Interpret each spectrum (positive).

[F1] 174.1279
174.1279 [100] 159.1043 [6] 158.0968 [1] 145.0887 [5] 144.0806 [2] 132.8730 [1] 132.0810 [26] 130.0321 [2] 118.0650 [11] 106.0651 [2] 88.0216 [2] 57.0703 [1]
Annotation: Neutral losses: C3H6 to 132.0810, C4H8 to 118.0650. Likely 2,2,4-Trimethyl-1,2-dihydroquinoline, CC1=CC(C)(C)Nc2ccccc21 or a close isomer (C12H15N, [M+H]+). Class: Quinolines and derivatives. RT = 3.6 min.
Possible structures for C12H15N [M+H]+ (probability): 2,2,4-Trimethyl-1,2-dihydroquinoline, CC1=CC(C)(C)Nc2ccccc21 (43%); something else (57%)

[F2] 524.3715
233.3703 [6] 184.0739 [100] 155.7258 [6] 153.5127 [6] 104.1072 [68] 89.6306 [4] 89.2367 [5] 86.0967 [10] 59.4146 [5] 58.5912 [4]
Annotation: Ion formula C26H55NO7P+; adduct and structure open. RT = 7.2 min

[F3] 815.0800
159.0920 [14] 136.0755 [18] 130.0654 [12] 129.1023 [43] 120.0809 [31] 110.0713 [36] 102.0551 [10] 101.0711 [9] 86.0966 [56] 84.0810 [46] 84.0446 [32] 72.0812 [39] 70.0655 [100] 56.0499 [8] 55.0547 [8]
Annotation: Small ions: 129.1023 C6H13N2O+, 120.0809 C8H10N+, 110.0713 C5H8N3+, 86.0966 C5H12N+, 84.0810 C5H10N+, 84.0446 C4H6NO+, 72.0812 C4H10N+, 70.0655 C4H8N+. Formula: undetermined. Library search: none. RT = 4.9 min

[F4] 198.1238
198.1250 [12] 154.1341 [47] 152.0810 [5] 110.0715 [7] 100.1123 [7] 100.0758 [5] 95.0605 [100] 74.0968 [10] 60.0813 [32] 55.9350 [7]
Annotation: Neutral losses: CO2 to 154.1341. Tentatively Hercynine, C[N+](C)(C)C(Cc1cnc[nH]1)C(=O)[O-] (C9H15N3O2, [M+H]+). Class: Carboxylic acids and derivatives. RT = 0.3 min.
Possible structures for C9H15N3O2 [M+H]+ (probability): Hercynine, C[N+](C)(C)C(Cc1cnc[nH]1)C(=O)[O-] (69%); something else (31%)

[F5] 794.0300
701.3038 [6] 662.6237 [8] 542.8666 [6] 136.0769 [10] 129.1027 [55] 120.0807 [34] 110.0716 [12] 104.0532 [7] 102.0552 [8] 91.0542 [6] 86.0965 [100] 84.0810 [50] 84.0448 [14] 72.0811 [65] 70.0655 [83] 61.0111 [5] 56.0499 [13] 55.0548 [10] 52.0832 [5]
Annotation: Small ions: 129.1027 C6H13N2O+, 120.0807 C8H10N+, 86.0965 C5H12N+, 84.0810 C5H10N+, 84.0448 C4H6NO+, 72.0811 C4H10N+, 70.0655 C4H8N+, 56.0499 C3H6N+. Formula: undetermined. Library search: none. RT = 5.5 min

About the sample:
Organism: Mus musculus
MS platform: Q Exactive
Preparation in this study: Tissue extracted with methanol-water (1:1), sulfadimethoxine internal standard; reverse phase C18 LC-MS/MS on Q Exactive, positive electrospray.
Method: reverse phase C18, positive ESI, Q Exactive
Extract: methanol-water (1:1)
Data set: ABX 3D Mouse Plates 1-16
Accession: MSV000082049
